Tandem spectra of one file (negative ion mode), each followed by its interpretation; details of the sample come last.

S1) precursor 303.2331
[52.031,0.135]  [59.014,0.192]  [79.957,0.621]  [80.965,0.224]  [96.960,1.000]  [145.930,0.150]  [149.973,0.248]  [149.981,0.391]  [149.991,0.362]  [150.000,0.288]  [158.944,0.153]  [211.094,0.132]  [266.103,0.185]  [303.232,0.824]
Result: The ion is C20H31O2-. This scan alone may not settle the call. Some main peaks are unassigned, so the spectrum may be mixed. Observed at 598 s. Energy setting: 35.

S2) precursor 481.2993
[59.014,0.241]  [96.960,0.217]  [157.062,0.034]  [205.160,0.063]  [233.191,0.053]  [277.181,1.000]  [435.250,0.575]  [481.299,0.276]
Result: Ion C27H45O5S-, likely [M-H]- of C27H46O5S; structure open. Likely class: Steroids and steroid derivatives. This scan alone may not settle the call. Observed at 589 s. Energy setting: 35.
Structure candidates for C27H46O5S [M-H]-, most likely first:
- larsucosterol, CC(CCCC(C)(C)O)C1CCC2C3CC=C4CC(OS(=O)(=O)O)CCC4(C)C3CCC12C (0.41)
- CC(C)CCCC(C)C1CCC2C3CC4OC45CC(OS(=O)(=O)O)CCC5(C)C3CCC12C (0.07)
- hydroxycholesterol 3-sulfate, CC(C)C(O)CCC(C)C1CCC2C3CC=C4CC(OS(=O)(=O)O)CCC4(C)C3CCC12C (0.04)
- hydroxycholesterol 24-sulfate, CC(C)C(CCC(C)C1CCC2C3CC=C4CC(O)CCC4(C)C3CCC12C)OS(=O)(=O)O (0.04)
- CC(C)CCCC(C)C1CCC2C3C(O)C=C4CC(OS(=O)(=O)O)CCC4(C)C3CCC12C (0.04)
- none of these (0.40)
Assigned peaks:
- 59.014 C2H3O2-
- 96.960 HO4S-
- 205.160 C14H21O-
- 233.191 C16H25O-
- 277.181 C17H25O3-
- 481.299 precursor

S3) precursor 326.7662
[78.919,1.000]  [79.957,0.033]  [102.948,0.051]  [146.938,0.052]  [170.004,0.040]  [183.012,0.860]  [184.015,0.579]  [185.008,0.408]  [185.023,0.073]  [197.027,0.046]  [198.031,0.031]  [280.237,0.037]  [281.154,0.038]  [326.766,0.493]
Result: Best ion formula, uncertain: C6H2Br3O-. The spectrum may be mixed. Observed at 603 s. Energy setting: 35.

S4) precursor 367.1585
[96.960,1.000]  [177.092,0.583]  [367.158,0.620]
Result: Tentatively dehydroepiandrosterone sulfate, CC12CCC3C(CC=C4CC(OS(=O)(=O)O)CCC43C)C1CCC2=O (C19H28O5S, [M-H]-). Likely class: Steroids and steroid derivatives. Observed at 605 s. Energy setting: 35.
Structure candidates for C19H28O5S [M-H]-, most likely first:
- dehydroepiandrosterone sulfate, CC12CCC3C(CC=C4CC(OS(=O)(=O)O)CCC43C)C1CCC2=O (0.60)
- CC1CC2C(CC=C3CC(OS(=O)(=O)O)CCC32C)C2CCC(=O)C12 (0.09)
- testosterone sulfate, CC12CCC(=O)C=C1CCC1C2CCC2(C)C(OS(=O)(=O)O)CCC12 (0.03)
- none of these (0.28)
Assigned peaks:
- 96.960 HO4S-
- 177.092 C11H13O2-
- 367.158 precursor

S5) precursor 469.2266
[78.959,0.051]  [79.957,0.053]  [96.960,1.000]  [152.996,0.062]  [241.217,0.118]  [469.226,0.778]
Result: Ion C24H37O7S-, likely [M-H]- of C24H38O7S; structure open. Likely class: Steroids and steroid derivatives. Observed at 613 s. Energy setting: 35.
Assigned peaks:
- 96.960 HO4S-
- 241.217 C15H29O2-
- 469.226 precursor

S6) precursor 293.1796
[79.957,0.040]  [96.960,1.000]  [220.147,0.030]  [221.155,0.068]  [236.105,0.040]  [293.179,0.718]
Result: [M-H]- of C14H30O4S; a weak lead is Myristyl sulfate, CCCCCCCCCCCCCCOS(=O)(=O)O or something close to it. Likely class: Organic sulfuric acids and derivatives. Observed at 633 s. Energy setting: 35.
Structure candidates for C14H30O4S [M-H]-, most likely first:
- Myristyl sulfate, CCCCCCCCCCCCCCOS(=O)(=O)O (0.51)
- sodium-tetradecyl-sulfate, CCCCC(CC)CCC(CC(C)C)OS(=O)(=O)O (0.11)
- none of these (0.38)
Assigned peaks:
- 96.960 HO4S-
- 221.155 C14H21O2- (loss of H8O2S)
- 293.179 precursor

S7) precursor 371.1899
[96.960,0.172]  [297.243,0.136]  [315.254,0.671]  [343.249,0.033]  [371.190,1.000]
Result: The ion is C19H31O5S-. Another ion of the same compound would help confirm this. The spectrum may be mixed. Observed at 630 s. Energy setting: 35.

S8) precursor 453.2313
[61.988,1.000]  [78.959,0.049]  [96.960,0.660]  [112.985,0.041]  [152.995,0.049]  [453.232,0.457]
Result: Best ion formula, uncertain: C24H37O6S-. Another ion of the same compound would help confirm this. Observed at 593 s. Energy setting: 35.

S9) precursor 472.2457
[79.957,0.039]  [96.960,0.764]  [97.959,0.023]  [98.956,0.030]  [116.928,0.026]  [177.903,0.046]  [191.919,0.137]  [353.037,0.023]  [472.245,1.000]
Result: Ion C24H39O7S-, likely [M-H]- of C24H40O7S; structure open. Likely class: Steroids and steroid derivatives. What was isolated is the M+1 isotope of that ion. Observed at 600 s. Energy setting: 35.

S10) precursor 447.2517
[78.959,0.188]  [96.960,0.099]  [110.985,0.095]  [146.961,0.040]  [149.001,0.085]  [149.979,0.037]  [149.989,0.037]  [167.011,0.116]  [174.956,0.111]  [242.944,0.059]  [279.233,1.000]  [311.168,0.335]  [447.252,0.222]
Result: [M-H]- of C22H41O7P; a weak lead is CCCCCC=CCC=CCCCCCCCC(=O)OCC(O)COP(=O)(O)OC or something close to it. Likely class: Glycerophospholipids. The spectrum may be mixed. Observed at 622 s. Energy setting: 35.
Structure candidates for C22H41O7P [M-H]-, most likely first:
- CCCCCC=CCC=CCCCCCCCC(=O)OCC(O)COP(=O)(O)OC (0.18)
- CCCCCC=CCC=CCCCCCCCC(=O)OC(CO)COP(=O)(O)OC (in silico) (0.04)
- none of these (0.78)
Assigned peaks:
- 78.959 O3P-
- 110.985 CH4O4P-
- 149.001 C4H6O4P-
- 167.011 C4H8O5P-
- 279.233 C18H31O2-
- 447.252 precursor

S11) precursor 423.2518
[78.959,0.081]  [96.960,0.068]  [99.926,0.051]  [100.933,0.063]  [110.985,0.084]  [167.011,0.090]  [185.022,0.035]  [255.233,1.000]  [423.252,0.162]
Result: Best ion formula, uncertain: C20H40O7P-. Another ion of the same compound would help confirm this. Observed at 609 s. Energy setting: 35.
Assigned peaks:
- 78.959 O3P-
- 110.985 CH4O4P-
- 167.011 C4H8O5P-
- 255.233 C16H31O2-
- 423.252 precursor

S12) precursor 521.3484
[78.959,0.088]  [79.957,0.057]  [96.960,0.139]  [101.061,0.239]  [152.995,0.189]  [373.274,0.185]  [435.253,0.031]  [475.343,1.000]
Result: Best ion formula, uncertain: C30H49O7-. Observed at 627 s. Energy setting: 35.
Assigned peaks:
- 101.061 C5H9O2-
- 373.274 C24H37O3-
- 475.343 C29H47O5- (loss of CH2O2)

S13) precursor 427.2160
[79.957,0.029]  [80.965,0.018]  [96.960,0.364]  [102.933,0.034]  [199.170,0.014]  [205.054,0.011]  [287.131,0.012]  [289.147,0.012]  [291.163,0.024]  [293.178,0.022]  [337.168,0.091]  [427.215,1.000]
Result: Ion C22H35O6S-, likely [M-H]- of C22H36O6S; structure open. Observed at 605 s. Energy setting: 35.
Structure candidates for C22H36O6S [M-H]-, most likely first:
- CC1(C2CCC3C2(C)CCC2C(C)(C)C(OS(=O)(=O)O)CCC23C)CCC(=O)O1 (0.12)
- C=C1CCC2C(C)(COC(C)=O)CCCC2(C)C1CCC(C)=CCOS(=O)(=O)O (in silico) (0.04)
- none of these (0.84)
Assigned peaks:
- 80.965 HO3S-
- 96.960 HO4S-
- 291.163 C14H27O4S-
- 337.168 C15H29O6S- (loss of C7H6)
- 427.215 precursor

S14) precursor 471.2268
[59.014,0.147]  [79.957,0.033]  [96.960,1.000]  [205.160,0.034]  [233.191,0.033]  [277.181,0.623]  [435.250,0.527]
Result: Ion C23H36ClN2O6-, likely [M+Cl]- of C23H36N2O6; structure open. Likely class: Carboxylic acids and derivatives. Observed at 589 s. Energy setting: 35.
Structure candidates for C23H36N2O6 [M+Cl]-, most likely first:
- CC(C)(C)c1cc(CCC(=O)OCCNC(=O)C(=O)NCCO)cc(C(C)(C)C)c1O (in silico) (0.21)
- none of these (0.79)
Assigned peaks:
- 59.014 C2H3O2-
- 277.181 C17H25O3-
- 435.250 C23H35N2O6- (loss of HCl)

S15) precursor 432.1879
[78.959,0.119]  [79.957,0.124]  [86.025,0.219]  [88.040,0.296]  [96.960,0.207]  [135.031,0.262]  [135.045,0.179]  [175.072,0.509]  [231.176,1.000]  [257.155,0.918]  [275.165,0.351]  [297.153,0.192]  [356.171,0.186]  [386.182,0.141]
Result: Losses from the precursor: CH2O2 to 386.182. Observed at 591 s. Energy setting: 35.

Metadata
Organism or sample type: Homo sapiens
Acquired on: Thermo Fusion Tribrid Orbitrap
Material: colon biopsy
Treatment: before FMT-AID
Clinical group: ulcerative colitis
Sample: factor: Pre-FMT; chromatography: Reversed phase; ACQUITY UPLC CSH C18 (100 x 1 mm, 1.7 um); sample source: Biopsy
Study: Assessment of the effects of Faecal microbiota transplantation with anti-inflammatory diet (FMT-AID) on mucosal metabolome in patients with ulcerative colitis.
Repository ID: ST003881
